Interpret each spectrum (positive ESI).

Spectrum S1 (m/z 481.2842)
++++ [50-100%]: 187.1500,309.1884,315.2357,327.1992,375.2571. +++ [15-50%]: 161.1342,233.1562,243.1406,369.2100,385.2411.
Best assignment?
Tentative composition C26H41O8+. A better scan would help confirm this. Observed at 4.1 min.

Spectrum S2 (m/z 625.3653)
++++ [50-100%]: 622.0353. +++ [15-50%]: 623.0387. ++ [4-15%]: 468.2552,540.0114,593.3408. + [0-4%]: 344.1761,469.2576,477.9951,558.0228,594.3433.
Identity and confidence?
Tentative composition C34H49N4O7+. A better scan would help confirm this. Some main peaks are unassigned, so the spectrum may be mixed. Observed at 4.1 min.

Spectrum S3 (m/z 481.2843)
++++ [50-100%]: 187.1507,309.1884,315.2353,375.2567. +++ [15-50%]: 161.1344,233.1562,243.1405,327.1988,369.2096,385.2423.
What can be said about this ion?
Tentative composition C26H41O8+. A better scan would help confirm this. Observed at 4.1 min.

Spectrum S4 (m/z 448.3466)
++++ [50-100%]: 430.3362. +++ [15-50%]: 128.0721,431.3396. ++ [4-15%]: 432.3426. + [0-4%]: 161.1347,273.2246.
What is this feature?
Tentative composition C27H46NO4+. A better scan would help confirm this. Observed at 4.1 min.

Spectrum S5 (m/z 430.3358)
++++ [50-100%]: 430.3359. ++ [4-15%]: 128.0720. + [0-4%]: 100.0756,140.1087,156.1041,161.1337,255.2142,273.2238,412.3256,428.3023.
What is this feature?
C27H44NO3+; most likely C27H43NO3 as [M+H]+. No structure assigned. A better scan would help confirm this. Observed at 4.1 min.
Assigned peaks: m/z 100.0756 C5H10NO+; m/z 128.0720 C6H10NO2+; m/z 161.1337 C12H17+; m/z 273.2238 C19H29O+; m/z 430.3359 precursor

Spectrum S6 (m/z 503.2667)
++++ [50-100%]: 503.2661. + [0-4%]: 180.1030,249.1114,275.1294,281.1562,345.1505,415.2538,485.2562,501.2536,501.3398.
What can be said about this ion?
Losses from the precursor: H2O to 485.2562. Observed at 4.1 min.

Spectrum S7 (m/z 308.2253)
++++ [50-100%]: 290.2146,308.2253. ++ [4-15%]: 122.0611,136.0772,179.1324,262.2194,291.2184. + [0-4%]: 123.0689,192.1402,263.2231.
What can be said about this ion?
Tentative composition C18H30NO3+. A better scan would help confirm this. Observed at 4.2 min.

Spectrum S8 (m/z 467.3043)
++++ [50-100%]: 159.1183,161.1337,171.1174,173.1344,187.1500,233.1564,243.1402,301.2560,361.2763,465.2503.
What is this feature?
Tentative composition C26H43O7+. A better scan would help confirm this. Observed at 4.2 min.

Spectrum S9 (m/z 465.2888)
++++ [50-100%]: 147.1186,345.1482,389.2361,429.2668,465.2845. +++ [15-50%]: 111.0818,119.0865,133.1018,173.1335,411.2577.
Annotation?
Tentative composition C26H41O7+. Observed at 4.2 min.
Assigned peaks: m/z 111.0818 C7H11O+; m/z 119.0865 C9H11+; m/z 133.1018 C10H13+; m/z 173.1335 C13H17+; m/z 389.2361 C23H33O5+ (C3H8O2 lost); m/z 429.2668 C26H37O5+ (2 H2O lost); m/z 465.2845 precursor

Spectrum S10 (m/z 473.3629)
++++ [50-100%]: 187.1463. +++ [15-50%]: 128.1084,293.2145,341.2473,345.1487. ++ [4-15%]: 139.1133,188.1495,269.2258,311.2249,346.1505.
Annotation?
Small ions: 139.1133 C9H15O+, 128.1084 C7H14NO+. Observed at 4.2 min.

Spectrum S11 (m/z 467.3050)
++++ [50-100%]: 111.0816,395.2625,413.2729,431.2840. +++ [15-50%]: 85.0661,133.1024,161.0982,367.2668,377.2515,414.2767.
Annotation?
C26H43O7+; most likely C26H42O7 as [M+H]+. No structure assigned. Observed at 4.3 min.
Assigned peaks: m/z 85.0661 C5H9O+; m/z 111.0816 C7H11O+; m/z 133.1024 C10H13+; m/z 367.2668 C25H35O2+; m/z 413.2729 C26H37O4+ (3 H2O lost)

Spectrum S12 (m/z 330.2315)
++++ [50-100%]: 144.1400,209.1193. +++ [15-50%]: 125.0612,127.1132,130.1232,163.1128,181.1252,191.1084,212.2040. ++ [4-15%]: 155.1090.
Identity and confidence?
Small ions: 127.1132 C8H15O+, 125.0612 C7H9O2+. Observed at 4.3 min.

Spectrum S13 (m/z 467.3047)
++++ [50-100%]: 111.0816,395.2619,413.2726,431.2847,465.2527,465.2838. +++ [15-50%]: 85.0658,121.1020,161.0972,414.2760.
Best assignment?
Tentative composition C26H43O7+. A better scan would help confirm this. Observed at 4.3 min.
Assigned peaks: m/z 85.0658 C5H9O+; m/z 111.0816 C7H11O+; m/z 121.1020 C9H13+; m/z 161.0972 C11H13O+; m/z 395.2619 C26H35O3+ (H8O4 lost); m/z 413.2726 C26H37O4+ (3 H2O lost)

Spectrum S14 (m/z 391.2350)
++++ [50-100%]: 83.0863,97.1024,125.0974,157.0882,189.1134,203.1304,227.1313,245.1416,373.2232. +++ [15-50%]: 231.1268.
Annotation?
Tentative composition C19H35O8+. Observed at 4.4 min.
Assigned peaks: m/z 83.0863 C6H11+; m/z 97.1024 C7H13+; m/z 125.0974 C8H13O+; m/z 189.1134 C9H17O4+; m/z 373.2232 C19H33O7+ (H2O lost)

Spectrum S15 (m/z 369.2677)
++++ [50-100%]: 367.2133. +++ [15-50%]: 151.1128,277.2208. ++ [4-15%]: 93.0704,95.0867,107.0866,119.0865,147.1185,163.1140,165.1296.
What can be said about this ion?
C21H37O5+; most likely C21H36O5 as [M+H]+. No structure assigned. Some main peaks are unassigned, so the spectrum may be mixed. Observed at 4.4 min.

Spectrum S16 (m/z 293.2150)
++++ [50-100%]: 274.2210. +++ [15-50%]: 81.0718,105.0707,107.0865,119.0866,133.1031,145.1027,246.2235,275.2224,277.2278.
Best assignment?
Unknown. Observed at 4.4 min.

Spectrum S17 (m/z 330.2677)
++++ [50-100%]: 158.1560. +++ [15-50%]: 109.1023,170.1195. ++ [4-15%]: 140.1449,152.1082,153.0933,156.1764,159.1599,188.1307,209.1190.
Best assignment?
Small ions: 140.1449 C9H18N+, 109.1023 C8H13+. Observed at 4.5 min.

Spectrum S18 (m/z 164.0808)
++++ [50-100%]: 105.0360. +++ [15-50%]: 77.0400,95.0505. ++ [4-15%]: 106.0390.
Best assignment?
Small ions: 95.0505 C6H7O+. Observed at 4.5 min.

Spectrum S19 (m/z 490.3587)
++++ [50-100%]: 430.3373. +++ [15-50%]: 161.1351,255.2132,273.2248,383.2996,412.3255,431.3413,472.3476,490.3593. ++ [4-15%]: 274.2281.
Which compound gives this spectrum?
Losses from the precursor: H2O to 472.3476, C2H4O2 to 430.3373. Observed at 4.6 min.

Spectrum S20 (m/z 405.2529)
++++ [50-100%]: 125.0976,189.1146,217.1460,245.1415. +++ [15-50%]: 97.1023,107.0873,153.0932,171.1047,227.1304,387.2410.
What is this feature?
Tentative composition C20H37O8+. Observed at 4.6 min.

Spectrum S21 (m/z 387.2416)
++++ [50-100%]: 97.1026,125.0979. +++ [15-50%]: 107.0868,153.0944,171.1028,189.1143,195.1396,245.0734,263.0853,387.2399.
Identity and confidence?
Small ions: 171.1028 C9H15O3+, 107.0868 C8H11+, 97.1026 C7H13+. Observed at 4.6 min.

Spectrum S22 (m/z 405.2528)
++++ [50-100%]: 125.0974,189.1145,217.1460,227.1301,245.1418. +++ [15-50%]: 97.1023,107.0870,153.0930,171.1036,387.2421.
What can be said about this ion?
Losses from the precursor: H2O to 387.2421. Small ions: 125.0974 C8H13O+, 107.0870 C8H11+, 97.1023 C7H13+. Observed at 4.7 min.

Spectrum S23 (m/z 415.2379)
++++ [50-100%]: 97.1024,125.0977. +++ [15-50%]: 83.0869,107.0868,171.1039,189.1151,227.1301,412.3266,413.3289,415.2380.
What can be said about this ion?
Small ions: 107.0868 C8H11+, 97.1024 C7H13+, 83.0869 C6H11+. Observed at 4.8 min.

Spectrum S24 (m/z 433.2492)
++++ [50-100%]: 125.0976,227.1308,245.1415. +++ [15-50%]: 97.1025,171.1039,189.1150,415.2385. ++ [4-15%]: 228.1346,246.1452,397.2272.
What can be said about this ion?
Probably not a sample metabolite as such: magnesium adduct ion, MgC18H39N3O5S+. Observed at 4.8 min.

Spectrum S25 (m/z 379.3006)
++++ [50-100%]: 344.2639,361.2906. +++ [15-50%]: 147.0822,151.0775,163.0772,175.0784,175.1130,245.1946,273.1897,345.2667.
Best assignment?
Losses from the precursor: H2O to 361.2906, H2O + NH3 to 344.2639. Observed at 4.8 min.

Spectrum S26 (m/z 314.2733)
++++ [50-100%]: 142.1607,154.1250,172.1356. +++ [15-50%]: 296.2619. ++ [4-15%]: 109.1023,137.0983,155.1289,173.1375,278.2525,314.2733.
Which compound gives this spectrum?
Losses from the precursor: H2O to 296.2619. Small ions: 109.1023 C8H13+. Observed at 4.8 min.

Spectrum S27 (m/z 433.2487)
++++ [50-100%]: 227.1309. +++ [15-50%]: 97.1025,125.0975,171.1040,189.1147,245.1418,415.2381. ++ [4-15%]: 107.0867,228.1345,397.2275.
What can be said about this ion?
Probably not a sample metabolite as such: magnesium adduct ion, MgC18H39N3O5S+. Observed at 4.8 min.

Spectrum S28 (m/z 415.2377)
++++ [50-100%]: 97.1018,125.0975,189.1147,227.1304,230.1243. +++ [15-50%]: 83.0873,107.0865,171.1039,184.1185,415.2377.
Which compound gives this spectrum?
Small ions: 125.0975 C8H13O+, 107.0865 C8H11+, 97.1018 C7H13+. Observed at 4.8 min.

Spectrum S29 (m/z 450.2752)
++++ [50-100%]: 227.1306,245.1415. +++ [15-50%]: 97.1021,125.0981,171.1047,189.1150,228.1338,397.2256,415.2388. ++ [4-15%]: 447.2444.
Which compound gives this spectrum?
Losses from the precursor: H2O + NH3 to 415.2388. Small ions: 97.1021 C7H13+. Observed at 4.8 min.

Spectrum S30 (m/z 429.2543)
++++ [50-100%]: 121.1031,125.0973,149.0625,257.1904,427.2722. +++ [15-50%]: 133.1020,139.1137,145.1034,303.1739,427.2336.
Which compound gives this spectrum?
Small ions: 133.1020 C10H13+, 125.0973 C8H13O+. Observed at 5.0 min.

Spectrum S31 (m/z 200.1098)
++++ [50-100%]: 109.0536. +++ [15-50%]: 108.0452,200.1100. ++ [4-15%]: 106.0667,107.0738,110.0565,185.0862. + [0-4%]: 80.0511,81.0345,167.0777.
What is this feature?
Candidate ion formulas, none certain: C10H18NOS+ (67% of fragment height). Small ions: 108.0452 C6H6NO+. Observed at 5.1 min.

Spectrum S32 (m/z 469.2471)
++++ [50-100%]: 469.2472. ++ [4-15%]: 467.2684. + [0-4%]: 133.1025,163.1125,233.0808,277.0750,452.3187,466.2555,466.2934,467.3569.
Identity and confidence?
Small ions: 133.1025 C10H13+. Observed at 5.1 min.

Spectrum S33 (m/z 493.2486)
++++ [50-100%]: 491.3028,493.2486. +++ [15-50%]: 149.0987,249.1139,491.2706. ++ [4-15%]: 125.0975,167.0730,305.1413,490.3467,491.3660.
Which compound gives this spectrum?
Small ions: 125.0975 C8H13O+. Observed at 5.2 min.

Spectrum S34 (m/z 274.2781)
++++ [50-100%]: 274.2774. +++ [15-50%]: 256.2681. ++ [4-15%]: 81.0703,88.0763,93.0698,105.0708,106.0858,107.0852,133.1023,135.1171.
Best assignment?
Losses from the precursor: H2O to 256.2681. Observed at 5.2 min.

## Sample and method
Species: Homo sapiens
MS platform: impact
Method: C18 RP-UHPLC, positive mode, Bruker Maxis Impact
Material: Urine
Project: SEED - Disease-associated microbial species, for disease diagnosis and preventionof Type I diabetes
